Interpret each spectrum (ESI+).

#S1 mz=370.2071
86.0960 42 C5H12N+
132.1015 100 C6H14NO2+
152.0563 26
204.0509 13
239.1135 22 C12H17NO4+•
250.0927 28
268.1037 21
269.1595 12
278.0876 34
352.1252 13
Call: Ion formula probably C15H32NO9+. Another ion of the same compound would help confirm this. tR 55 s.

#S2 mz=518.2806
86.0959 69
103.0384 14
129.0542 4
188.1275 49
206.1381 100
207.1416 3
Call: Formula candidates: C21H44NO13+ (89% of fragment height). If C21H44NO13+: assigned ions: 206.1381 C9H20NO4+, 188.1275 C9H18NO3+, 129.0542 C6H9O3+, 103.0384 C4H7O3+. tR 63 s.

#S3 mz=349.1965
86.0960 28 C5H12N+
116.0701 31 C5H10NO2+
204.0862 8 C8H14NO5+
218.1015 21 C9H16NO5+
229.1539 19 C11H21N2O3+
236.1122 100 C9H18NO6+
237.1155 10
275.1091 32
331.1289 9
331.1858 14 C15H27N2O6+
Call: Ion formula probably C15H29N2O7+. tR 133 s.

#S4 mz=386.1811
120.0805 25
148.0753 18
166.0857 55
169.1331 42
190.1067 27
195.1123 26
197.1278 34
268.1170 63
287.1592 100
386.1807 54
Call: Low-mass fragments fit 169.1331 C9H17N2O+, 166.0857 C9H12NO2+, 120.0805 C8H10N+. Commonly read as 120.0805 (phenylalanine immonium), though other structures fit. tR 79 s.

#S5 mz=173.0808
71.0487 5 C4H7O+
87.0548 4
99.0435 100 C5H7O2+
128.1065 6
173.0805 56 precursor
Call: Ion formula probably C8H13O4+. tR 82 s.

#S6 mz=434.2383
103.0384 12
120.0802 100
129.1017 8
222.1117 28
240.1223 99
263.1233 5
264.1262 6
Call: Low-mass fragments fit 129.1017 C6H13N2O+, 120.0802 C8H10N+, 103.0384 C4H7O3+. Commonly read as 120.0802 (phenylalanine immonium), though other structures fit. tR 96 s.

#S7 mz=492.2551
70.0647 22 C4H8N+
183.1487 14 C10H19N2O+
247.0805 15 C10H15O7+
273.1438 39 C12H21N2O5+
282.1177 15 C10H20NO8+
285.1438 11 C13H21N2O5+
301.1386 21 C13H21N2O6+
379.1701 100 C15H27N2O9+
380.1736 11
492.2561 11 precursor
Call: Ion C21H38N3O10+, likely [M+H]+ of C21H37N3O10; structure open. tR 122 s.

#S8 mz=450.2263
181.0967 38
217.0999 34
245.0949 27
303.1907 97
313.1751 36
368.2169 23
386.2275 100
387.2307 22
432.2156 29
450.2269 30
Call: Formula candidates: C19H36N3O7S+ (94% of fragment height). tR 139 s.

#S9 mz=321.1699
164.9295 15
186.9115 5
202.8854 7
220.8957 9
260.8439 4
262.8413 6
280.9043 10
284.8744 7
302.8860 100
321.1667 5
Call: Ion formula C18H25O5+; adduct and structure open. A better scan would help confirm this. Some main peaks are unassigned, so the spectrum may be mixed. tR 34 s.

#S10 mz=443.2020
120.0802 100 C8H10N+
169.1329 23 C9H17N2O+
176.0911 15 C7H14NO4+
204.0859 55 C8H14NO5+
229.1175 23 C10H17N2O4+
247.1280 44 C10H19N2O5+
259.1068 26
278.1223 71 C11H20NO7+
296.1329 79 C11H22NO8+
333.1432 15 C17H21N2O5+
Call: Ion C20H31N2O9+, likely [M+H]+ of C20H30N2O9; structure open. tR 125 s.
Chance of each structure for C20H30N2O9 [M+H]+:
0.16 NC(Cc1ccccc1)C(=O)NC(CCC(=O)OCC(O)CO)C(=O)OCC(O)CO (in silico)
0.84 not listed

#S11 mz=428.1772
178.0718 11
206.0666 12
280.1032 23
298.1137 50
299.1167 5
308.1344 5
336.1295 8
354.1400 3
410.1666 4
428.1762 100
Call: Not annotated. tR 125 s.

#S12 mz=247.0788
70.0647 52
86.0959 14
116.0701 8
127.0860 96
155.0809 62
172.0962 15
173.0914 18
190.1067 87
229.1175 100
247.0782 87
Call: Low-mass fragments fit 173.0914 C7H13N2O3+, 155.0809 C7H11N2O2+, 127.0860 C6H11N2O+, 116.0701 C5H10NO2+, 70.0647 C4H8N+. Commonly read as 70.0647 (proline immonium), though other structures fit. tR 48 s.

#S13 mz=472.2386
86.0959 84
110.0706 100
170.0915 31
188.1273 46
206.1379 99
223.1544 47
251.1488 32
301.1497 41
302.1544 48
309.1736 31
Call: Low-mass fragments fit 170.0915 C7H12N3O2+, 110.0706 C5H8N3+, 86.0959 C5H12N+. Commonly read as 110.0706 (histidine immonium), though other structures fit. tR 63 s.

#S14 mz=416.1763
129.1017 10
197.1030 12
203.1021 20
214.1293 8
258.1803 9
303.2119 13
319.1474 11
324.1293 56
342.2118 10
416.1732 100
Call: Ion formula C15H30NO12+; adduct and structure open. A better scan would help confirm this. tR 48 s.

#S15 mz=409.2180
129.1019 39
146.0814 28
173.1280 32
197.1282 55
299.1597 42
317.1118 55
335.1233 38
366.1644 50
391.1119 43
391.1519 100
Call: Low-mass fragments fit 173.1280 C8H17N2O2+, 129.1019 C6H13N2O+. tR 118 s.

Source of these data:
Source given for the study: environmental samples
Mass spectrometer: LTQ Orbitrap Elite
This injection: site: Imperial Beach; method: LC-MS/MS positive mode, LTQ Orbitrap Elite; latitude and longitude as deposited: 32.58 N, 117.13 W; material: seawater or river water; extract: PPL solid-phase extraction; setting: surf zone
Data set: IB2020 Ocean-Air transport Non-targted MS/MS pos mode (partial)
Keywords: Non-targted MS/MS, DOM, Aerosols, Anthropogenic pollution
